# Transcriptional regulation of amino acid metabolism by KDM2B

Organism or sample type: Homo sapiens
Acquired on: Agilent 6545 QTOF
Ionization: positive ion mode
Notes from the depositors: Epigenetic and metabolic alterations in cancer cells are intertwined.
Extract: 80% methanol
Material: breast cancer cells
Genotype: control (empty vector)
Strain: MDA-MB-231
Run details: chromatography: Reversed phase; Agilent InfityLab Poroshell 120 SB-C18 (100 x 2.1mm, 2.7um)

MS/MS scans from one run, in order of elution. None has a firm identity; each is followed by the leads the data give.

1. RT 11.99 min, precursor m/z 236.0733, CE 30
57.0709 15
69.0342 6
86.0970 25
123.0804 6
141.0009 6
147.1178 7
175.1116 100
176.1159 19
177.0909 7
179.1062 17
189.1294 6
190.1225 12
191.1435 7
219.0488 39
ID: Ion formula C12H14NO2S+; adduct and structure open. Another ion of the same compound would help confirm this.

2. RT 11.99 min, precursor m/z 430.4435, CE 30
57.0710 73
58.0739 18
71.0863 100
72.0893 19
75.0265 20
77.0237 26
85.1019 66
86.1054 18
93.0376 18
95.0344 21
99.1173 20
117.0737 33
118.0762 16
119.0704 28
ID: Small ions: 119.0704 C5H11O3+, 99.1173 C7H15+, 85.1019 C6H13+, 77.0237 C2H5O3+.

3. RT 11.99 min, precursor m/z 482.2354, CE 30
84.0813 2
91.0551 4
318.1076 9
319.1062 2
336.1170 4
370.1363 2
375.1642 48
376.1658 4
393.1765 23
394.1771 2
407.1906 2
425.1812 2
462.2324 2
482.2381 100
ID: Best ion formula, uncertain: C26H30F2N5O2+.
Candidates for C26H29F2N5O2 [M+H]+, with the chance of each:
- CC1CN(c2c(F)c(N)c3c(=O)c(C(=O)NCc4ccccc4)cn(C4CC4)c3c2F)CC(C)N1 (in silico) 0.16
- none of these 0.84
Annotated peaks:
- 370.1363 C20H18F2N3O2+ loss of C6H12N2
- 375.1642 C19H21F2N4O2+ loss of C7H9N
- 393.1765 C22H21F2N5+•
- 462.2324 C26H29FN5O2+ loss of HF
- 482.2381 precursor

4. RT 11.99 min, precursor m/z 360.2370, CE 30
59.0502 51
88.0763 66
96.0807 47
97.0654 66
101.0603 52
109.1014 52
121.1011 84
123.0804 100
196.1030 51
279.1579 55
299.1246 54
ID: Best ion formula, uncertain: C18H34NO6+.
Annotated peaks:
- 59.0502 C3H7O+
- 88.0763 C4H10NO+
- 96.0807 C6H10N+
- 97.0654 C6H9O+
- 101.0603 C5H9O2+
- 109.1014 C8H13+
- 121.1011 C9H13+
- 123.0804 C8H11O+

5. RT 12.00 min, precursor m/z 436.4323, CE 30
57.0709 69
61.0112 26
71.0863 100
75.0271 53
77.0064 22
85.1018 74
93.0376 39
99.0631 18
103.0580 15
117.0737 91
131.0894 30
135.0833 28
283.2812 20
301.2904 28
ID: Small ions: 85.1018 C6H13+.

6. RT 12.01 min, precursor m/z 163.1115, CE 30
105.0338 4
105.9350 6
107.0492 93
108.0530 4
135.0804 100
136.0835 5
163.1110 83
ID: Reads as inorganic or metal-containing ion. This scan alone may not settle the call.

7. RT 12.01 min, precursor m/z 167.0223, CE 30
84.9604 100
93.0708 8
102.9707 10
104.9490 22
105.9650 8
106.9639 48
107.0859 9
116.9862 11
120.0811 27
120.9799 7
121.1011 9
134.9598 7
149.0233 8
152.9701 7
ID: Reads as inorganic or metal-containing ion.

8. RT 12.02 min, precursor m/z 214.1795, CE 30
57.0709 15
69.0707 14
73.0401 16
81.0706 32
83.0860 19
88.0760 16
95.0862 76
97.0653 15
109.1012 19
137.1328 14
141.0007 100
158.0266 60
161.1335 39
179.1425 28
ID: Likely formula C12H20O2 ([M+NH4]+, ion C12H24NO2+).
Annotated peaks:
- 57.0709 C4H9+ loss of C8H15NO2
- 69.0707 C5H9+ loss of C7H15NO2
- 81.0706 C6H9+ loss of C6H15NO2
- 83.0860 C6H11+ loss of C6H13NO2
- 95.0862 C7H11+ loss of C5H13NO2
- 97.0653 C6H9O+ loss of C6H15NO
- 109.1012 C8H13+ loss of C4H11NO2
- 137.1328 C10H17+ loss of C2H7NO2
- 161.1335 C12H17+ loss of 2 H2O + NH3

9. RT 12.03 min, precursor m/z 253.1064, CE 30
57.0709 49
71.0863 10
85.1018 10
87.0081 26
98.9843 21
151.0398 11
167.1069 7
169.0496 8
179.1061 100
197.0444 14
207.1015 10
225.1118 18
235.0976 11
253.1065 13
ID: Mass differences fit H2O to 235.0976, CO to 225.1118, C4H8 to 197.0444, C2H2O3 to 179.1061. Small ions: 87.0081 C3H3O3+, 85.1018 C6H13+.

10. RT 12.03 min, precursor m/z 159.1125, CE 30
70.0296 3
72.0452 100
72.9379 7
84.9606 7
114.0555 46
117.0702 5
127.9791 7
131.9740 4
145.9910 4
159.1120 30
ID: [M+H]+ of C7H14N2O2; best candidate, uncertain: N,N-dimethylmorpholine-4-carboxamide, CN(C)C(=O)N1CCOCC1.
Candidates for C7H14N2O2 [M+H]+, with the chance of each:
- N,N-dimethylmorpholine-4-carboxamide, CN(C)C(=O)N1CCOCC1 0.55
- none of these 0.45
Annotated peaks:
- 72.0452 C3H6NO+ loss of C4H9NO
- 114.0555 C5H8NO2+ loss of C2H7N
- 159.1120 precursor

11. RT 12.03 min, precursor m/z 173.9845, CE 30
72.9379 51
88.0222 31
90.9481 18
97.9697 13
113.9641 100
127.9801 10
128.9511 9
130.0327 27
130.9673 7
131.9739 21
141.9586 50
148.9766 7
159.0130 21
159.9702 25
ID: Reads as inorganic or metal-containing ion.

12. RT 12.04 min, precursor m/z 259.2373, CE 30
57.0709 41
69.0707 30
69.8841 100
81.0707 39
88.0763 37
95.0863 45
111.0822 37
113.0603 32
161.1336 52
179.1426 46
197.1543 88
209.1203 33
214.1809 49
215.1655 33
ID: Best ion formula, uncertain: C14H31N2O2+. This scan alone may not settle the call. Some main peaks are unassigned, so the spectrum may be mixed.

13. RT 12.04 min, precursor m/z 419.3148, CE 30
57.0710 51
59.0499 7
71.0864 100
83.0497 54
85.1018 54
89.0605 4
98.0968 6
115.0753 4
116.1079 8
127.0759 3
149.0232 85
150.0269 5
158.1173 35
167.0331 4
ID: Likely formula C26H42O4 ([M+H]+, ion C26H43O4+).
Candidates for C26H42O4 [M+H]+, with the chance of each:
- Diisononyl phthalate, CC(C)CCCCCCOC(=O)c1ccccc1C(=O)OCCCCCCC(C)C 0.08
- Octyl decyl phthalate, CCCCCCCCCCOC(=O)c1ccccc1C(=O)OCCCCCCCC 0.04
- Maxacalcitol, C=C1C(=CC=C2CCCC3(C)C2CCC3C(C)OCCC(C)(C)O)CC(O)CC1O 0.04
- none of these 0.84
Annotated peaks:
- 57.0710 C4H9+
- 59.0499 C3H7O+
- 71.0864 C5H11+
- 83.0497 C5H7O+
- 85.1018 C6H13+
- 149.0232 C8H5O3+

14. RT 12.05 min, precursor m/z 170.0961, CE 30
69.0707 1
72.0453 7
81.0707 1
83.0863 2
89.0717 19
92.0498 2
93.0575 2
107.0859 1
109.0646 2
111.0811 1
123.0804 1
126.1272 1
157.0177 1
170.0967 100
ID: Ion formula C12H12N+; adduct and structure open.

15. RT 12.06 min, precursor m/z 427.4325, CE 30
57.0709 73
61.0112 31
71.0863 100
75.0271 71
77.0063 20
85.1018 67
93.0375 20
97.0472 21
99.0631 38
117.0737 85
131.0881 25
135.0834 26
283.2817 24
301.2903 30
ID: Small ions: 85.1018 C6H13+.

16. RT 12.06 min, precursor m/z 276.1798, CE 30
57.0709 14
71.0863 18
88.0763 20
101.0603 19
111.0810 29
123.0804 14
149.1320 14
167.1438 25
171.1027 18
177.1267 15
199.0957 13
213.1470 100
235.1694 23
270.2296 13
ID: Best ion formula, uncertain: C13H26NO5+.
Annotated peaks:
- 57.0709 C4H9+
- 71.0863 C5H11+
- 88.0763 C4H10NO+ loss of C9H16O4
- 101.0603 C5H9O2+ loss of C8H17NO3
- 111.0810 C7H11O+ loss of C6H15NO4
- 123.0804 C8H11O+ loss of C5H15NO4
- 149.1320 C11H17+ loss of C2H9NO5
- 167.1438 C11H19O+ loss of C2H7NO4
- 171.1027 C9H15O3+ loss of C4H11NO2

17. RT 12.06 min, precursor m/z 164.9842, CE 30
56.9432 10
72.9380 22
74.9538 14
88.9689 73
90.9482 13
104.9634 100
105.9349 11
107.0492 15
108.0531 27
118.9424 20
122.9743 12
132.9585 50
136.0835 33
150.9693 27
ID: Reads as inorganic or metal-containing ion.

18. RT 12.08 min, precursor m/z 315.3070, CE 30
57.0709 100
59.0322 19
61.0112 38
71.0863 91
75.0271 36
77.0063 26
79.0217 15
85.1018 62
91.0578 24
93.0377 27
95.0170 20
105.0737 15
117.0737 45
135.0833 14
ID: Small ions: 85.1018 C6H13+.

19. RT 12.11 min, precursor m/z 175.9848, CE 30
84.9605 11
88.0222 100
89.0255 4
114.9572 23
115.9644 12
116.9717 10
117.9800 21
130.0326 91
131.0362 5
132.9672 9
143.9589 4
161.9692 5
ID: Reads as inorganic or metal-containing ion. This scan alone may not settle the call.

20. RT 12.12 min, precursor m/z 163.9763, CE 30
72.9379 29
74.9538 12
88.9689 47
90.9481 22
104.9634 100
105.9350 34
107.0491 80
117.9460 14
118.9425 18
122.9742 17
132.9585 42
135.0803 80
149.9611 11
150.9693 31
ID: Reads as inorganic or metal-containing ion.

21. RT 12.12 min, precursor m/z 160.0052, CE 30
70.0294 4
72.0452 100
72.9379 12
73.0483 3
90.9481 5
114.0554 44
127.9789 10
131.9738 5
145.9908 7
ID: Reads as inorganic or metal-containing ion.

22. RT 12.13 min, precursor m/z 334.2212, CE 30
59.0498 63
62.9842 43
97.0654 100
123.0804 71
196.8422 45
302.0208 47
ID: Best ion formula, uncertain: C16H32NO6+. This scan alone may not settle the call.
Annotated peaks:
- 59.0498 C3H7O+
- 97.0654 C6H9O+
- 123.0804 C8H11O+

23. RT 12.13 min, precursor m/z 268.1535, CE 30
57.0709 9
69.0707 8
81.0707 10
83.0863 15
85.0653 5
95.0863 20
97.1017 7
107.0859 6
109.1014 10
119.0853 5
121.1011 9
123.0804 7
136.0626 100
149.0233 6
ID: Best ion formula, uncertain: C14H22NO4+. Some main peaks are unassigned, so the spectrum may be mixed.

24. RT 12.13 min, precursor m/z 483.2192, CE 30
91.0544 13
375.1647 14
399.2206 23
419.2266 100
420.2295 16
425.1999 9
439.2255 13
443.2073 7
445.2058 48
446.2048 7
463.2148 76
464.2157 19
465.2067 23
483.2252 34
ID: Best ion formula, uncertain: C26H29F2N4O3+.
Candidates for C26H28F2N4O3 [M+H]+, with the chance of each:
- CC1CN(c2c(F)c(NCc3ccccc3)c3c(=O)c(C(=O)O)cn(C4CC4)c3c2F)CC(C)N1 0.16
- none of these 0.84
Annotated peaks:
- 91.0544 C7H7+
- 375.1647 C19H21F2N4O2+ loss of C7H8O
- 399.2206 C22H28FN4O2+ loss of C4HFO
- 425.1999 C23H26FN4O3+ loss of C3H3F
- 463.2148 C26H28FN4O3+ loss of HF
- 483.2252 precursor

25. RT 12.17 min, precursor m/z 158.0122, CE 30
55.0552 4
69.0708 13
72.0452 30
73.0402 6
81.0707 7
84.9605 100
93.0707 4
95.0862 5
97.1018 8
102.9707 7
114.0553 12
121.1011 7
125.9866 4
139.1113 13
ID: No annotation.

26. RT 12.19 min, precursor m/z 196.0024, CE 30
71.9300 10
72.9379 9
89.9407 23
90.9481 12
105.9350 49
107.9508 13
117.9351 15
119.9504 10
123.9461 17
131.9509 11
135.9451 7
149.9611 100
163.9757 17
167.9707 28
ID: Reads as inorganic or metal-containing ion.

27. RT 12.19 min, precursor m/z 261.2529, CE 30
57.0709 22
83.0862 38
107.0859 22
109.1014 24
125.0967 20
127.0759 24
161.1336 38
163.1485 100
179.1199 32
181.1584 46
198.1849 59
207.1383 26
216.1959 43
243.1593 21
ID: Mass differences fit C2H7N to 216.1959.

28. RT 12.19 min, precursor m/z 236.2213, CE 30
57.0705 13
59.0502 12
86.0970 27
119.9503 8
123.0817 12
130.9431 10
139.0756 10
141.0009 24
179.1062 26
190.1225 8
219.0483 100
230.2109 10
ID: Not annotated.

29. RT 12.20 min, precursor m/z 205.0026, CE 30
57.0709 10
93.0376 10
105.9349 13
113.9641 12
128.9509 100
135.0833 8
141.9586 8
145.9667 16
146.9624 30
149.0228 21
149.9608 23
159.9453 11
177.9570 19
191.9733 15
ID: Reads as inorganic or metal-containing ion.
